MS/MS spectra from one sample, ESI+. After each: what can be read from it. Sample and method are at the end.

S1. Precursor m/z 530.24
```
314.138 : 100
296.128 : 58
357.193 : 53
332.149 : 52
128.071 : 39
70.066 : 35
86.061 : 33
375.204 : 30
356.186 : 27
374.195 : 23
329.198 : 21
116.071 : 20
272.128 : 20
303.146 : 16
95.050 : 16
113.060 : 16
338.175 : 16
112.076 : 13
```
Small ions: 128.071 C6H10NO2+, 116.071 C5H10NO2+, 113.060 C6H9O2+, 112.076 C6H10NO+, 95.050 C6H7O+, 86.061 C4H8NO+, 70.066 C4H8N+. Often a marker: 70.066 (proline immonium); isomers are possible. It comes off at 140 s.

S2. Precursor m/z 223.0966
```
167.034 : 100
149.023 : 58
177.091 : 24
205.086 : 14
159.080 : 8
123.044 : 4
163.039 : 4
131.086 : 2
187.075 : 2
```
Small ions: 149.023 C8H5O3+. Often a marker: 149.023 (phthalate); isomers are possible. It comes off at 142 s.

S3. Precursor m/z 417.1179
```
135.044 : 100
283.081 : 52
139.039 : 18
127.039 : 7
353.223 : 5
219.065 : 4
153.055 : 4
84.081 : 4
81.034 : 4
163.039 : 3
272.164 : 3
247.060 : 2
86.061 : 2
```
Small ions: 139.039 C7H7O3+, 127.039 C6H7O3+. It comes off at 144 s.

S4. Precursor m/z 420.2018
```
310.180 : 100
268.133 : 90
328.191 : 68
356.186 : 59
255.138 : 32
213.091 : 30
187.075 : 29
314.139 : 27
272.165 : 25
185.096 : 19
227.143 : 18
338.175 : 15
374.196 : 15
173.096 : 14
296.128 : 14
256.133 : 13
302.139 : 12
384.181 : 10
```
Small ions: 173.096 C12H13O+. It comes off at 144 s.

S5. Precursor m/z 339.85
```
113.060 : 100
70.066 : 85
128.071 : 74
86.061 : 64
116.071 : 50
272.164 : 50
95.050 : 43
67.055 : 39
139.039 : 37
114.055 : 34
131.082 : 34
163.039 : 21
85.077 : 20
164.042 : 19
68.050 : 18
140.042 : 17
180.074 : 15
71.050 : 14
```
Small ions: 139.039 C7H7O3+, 131.082 C5H11N2O2+, 128.071 C6H10NO2+, 116.071 C5H10NO2+, 114.055 C5H8NO2+, 113.060 C6H9O2+, 95.050 C6H7O+, 86.061 C4H8NO+, 85.077 C4H9N2+, 71.050 C4H7O+, 68.050 C4H6N+. It comes off at 146 s.

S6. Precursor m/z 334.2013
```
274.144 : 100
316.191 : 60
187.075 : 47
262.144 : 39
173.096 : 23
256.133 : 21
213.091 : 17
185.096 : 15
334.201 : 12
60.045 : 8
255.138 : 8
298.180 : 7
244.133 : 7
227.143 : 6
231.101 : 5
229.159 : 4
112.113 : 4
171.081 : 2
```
Small ions: 173.096 C12H13O+. It comes off at 146 s.

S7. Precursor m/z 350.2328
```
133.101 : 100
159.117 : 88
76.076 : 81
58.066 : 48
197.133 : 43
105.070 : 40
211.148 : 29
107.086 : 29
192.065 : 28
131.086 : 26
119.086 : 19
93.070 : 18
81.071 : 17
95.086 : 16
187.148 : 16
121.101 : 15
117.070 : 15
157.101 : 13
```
Small ions: 157.101 C12H13+, 133.101 C10H13+, 131.086 C10H11+, 121.101 C9H13+, 119.086 C9H11+, 117.070 C9H9+, 107.086 C8H11+, 105.070 C8H9+, 95.086 C7H11+, 93.070 C7H9+, 81.071 C6H9+, 76.076 C3H10NO+. It comes off at 148 s.

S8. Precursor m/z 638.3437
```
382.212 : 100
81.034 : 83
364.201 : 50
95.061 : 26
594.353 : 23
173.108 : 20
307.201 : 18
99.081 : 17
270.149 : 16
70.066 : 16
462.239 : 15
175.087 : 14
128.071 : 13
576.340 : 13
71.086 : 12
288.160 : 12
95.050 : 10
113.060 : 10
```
Small ions: 173.108 C11H13N2+, 128.071 C6H10NO2+, 113.060 C6H9O2+, 99.081 C6H11O+, 95.061 C5H7N2+, 95.050 C6H7O+, 81.034 C5H5O+, 70.066 C4H8N+. Often a marker: 70.066 (proline immonium); isomers are possible. It comes off at 151 s.

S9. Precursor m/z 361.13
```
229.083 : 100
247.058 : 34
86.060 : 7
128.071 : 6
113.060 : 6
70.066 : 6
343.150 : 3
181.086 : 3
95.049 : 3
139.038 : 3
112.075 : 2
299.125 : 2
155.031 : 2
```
Small ions: 128.071 C6H10NO2+, 113.060 C6H9O2+, 86.060 C4H8NO+, 70.066 C4H8N+. It comes off at 151 s.

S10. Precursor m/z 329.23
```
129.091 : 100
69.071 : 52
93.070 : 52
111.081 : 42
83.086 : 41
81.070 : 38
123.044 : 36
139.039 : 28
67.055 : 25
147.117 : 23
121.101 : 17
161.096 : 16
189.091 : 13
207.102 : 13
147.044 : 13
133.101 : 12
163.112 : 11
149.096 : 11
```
Small ions: 133.101 C10H13+, 129.091 C7H13O2+, 123.044 C7H7O2+, 121.101 C9H13+, 111.081 C7H11O+, 93.070 C7H9+, 83.086 C6H11+, 81.070 C6H9+, 69.071 C5H9+, 67.055 C5H7+. It comes off at 152 s.

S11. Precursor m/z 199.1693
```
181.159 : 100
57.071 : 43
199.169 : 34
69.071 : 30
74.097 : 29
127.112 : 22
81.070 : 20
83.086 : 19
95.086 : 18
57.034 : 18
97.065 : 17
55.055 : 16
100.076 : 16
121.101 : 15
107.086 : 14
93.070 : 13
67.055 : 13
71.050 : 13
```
Small ions: 127.112 C8H15O+, 97.065 C6H9O+, 95.086 C7H11+, 83.086 C6H11+, 81.070 C6H9+. It comes off at 152 s.

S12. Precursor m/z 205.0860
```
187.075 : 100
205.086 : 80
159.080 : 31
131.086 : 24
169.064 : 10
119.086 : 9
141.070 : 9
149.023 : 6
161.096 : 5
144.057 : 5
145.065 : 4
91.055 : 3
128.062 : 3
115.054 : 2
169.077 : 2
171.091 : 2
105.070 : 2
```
Small ions: 149.023 C8H5O3+, 131.086 C10H11+, 119.086 C9H11+. It comes off at 152 s.

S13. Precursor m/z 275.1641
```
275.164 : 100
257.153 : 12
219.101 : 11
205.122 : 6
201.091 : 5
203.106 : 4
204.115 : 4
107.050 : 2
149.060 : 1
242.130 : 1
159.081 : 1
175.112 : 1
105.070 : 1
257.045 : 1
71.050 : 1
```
Small ions: 159.081 C11H11O+, 107.050 C7H7O+, 105.070 C8H9+. It comes off at 153 s.

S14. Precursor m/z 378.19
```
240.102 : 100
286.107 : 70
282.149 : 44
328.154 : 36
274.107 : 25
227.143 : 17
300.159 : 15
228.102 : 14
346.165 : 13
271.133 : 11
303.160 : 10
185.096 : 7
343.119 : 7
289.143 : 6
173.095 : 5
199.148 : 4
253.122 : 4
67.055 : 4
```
No annotation. It comes off at 154 s.

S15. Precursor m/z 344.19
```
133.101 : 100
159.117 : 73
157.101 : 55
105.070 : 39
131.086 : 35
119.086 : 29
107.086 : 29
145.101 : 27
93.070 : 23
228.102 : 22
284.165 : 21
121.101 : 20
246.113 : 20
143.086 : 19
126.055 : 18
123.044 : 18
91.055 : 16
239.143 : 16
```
Small ions: 145.101 C11H13+, 143.086 C11H11+, 133.101 C10H13+, 131.086 C10H11+, 126.055 C6H8NO2+, 123.044 C7H7O2+, 121.101 C9H13+, 119.086 C9H11+, 107.086 C8H11+, 105.070 C8H9+, 93.070 C7H9+, 91.055 C7H7+. Often a marker: 91.055 (benzyl or tropylium); isomers are possible. It comes off at 154 s.

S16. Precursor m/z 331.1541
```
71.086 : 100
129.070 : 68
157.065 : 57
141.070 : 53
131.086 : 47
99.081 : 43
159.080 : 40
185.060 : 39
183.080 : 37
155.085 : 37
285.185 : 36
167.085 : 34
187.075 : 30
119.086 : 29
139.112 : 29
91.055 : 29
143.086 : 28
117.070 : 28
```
Small ions: 159.080 C11H11O+, 157.065 C11H9O+, 143.086 C11H11+, 141.070 C11H9+, 131.086 C10H11+, 129.070 C10H9+, 119.086 C9H11+, 117.070 C9H9+, 99.081 C6H11O+, 91.055 C7H7+. Often a marker: 91.055 (benzyl or tropylium); isomers are possible. It comes off at 155 s.

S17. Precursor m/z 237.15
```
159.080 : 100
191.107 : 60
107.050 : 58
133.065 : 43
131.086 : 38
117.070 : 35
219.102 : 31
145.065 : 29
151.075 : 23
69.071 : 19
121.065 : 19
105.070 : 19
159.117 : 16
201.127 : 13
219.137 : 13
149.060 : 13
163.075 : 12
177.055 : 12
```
Small ions: 133.065 C9H9O+, 131.086 C10H11+, 121.065 C8H9O+, 117.070 C9H9+, 107.050 C7H7O+, 105.070 C8H9+. It comes off at 155 s.

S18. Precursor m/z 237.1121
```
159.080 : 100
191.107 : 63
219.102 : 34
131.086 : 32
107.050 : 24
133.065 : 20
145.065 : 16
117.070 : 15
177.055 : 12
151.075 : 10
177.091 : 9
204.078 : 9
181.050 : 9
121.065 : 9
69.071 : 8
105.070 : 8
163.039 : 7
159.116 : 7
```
Small ions: 159.080 C11H11O+, 145.065 C10H9O+, 133.065 C9H9O+, 131.086 C10H11+, 121.065 C8H9O+, 117.070 C9H9+, 107.050 C7H7O+, 105.070 C8H9+. It comes off at 156 s.

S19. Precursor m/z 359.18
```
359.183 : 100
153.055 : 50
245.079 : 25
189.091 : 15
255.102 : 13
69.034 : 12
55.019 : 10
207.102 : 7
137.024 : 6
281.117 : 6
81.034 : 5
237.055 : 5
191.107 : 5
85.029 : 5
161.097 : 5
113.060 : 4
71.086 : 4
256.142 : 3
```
Small ions: 153.055 C8H9O3+, 113.060 C6H9O2+, 81.034 C5H5O+. It comes off at 159 s.

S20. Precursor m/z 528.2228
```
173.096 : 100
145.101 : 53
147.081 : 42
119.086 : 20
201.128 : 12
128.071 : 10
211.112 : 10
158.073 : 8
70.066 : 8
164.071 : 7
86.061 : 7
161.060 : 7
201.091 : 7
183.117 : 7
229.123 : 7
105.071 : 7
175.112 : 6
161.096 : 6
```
Small ions: 161.096 C11H13O+, 147.081 C10H11O+, 145.101 C11H13+, 128.071 C6H10NO2+, 119.086 C9H11+, 105.071 C8H9+. It comes off at 161 s.

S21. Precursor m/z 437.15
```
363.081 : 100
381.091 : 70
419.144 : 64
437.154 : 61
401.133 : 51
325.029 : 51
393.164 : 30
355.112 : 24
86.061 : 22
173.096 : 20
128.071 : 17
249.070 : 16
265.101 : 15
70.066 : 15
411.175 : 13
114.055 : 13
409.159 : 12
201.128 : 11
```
Small ions: 128.071 C6H10NO2+, 114.055 C5H8NO2+, 86.061 C4H8NO+. It comes off at 162 s.

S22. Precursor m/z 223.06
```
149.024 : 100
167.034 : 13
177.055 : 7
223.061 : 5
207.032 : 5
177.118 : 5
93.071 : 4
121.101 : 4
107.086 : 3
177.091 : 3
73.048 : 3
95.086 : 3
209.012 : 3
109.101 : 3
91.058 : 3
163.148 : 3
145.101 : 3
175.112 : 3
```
Small ions: 149.024 C8H5O3+. Often a marker: 149.024 (phthalate); isomers are possible. It comes off at 166 s.

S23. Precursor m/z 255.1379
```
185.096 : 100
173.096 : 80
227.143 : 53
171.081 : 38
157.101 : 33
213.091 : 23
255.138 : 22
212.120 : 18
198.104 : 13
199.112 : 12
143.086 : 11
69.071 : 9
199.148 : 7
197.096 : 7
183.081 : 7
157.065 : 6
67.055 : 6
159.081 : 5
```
Small ions: 173.096 C12H13O+, 171.081 C12H11O+, 157.101 C12H13+, 143.086 C11H11+. It comes off at 167 s.

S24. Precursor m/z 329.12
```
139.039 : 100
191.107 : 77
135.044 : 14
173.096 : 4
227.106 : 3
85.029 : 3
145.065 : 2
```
Small ions: 139.039 C7H7O3+. It comes off at 168 s.

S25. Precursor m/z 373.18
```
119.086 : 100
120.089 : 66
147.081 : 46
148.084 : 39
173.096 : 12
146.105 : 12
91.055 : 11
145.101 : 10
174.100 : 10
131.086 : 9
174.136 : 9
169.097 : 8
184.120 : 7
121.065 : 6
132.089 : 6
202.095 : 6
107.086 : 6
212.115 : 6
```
Small ions: 173.096 C12H13O+, 147.081 C10H11O+, 145.101 C11H13+, 131.086 C10H11+, 121.065 C8H9O+, 119.086 C9H11+, 107.086 C8H11+, 91.055 C7H7+. It comes off at 168 s.

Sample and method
Sample origin: Penicillium sp.
Mass spectrometer: Q-Exactive Plus
Preparation in this study: Q-Exactive Plus, data-dependent MS2, positive mode.
Study design: Penicillium sp. was grown on potato dextrose broth that had been depleted by solid-phase extraction, over successive generations. The design probes how depleted medium affects metabolite production.
Medium: potato dextrose broth, SPE-depleted
Method: Q-Exactive Plus, ddMS2, positive mode
Title: Penicillium sp SPE DepletedMedia
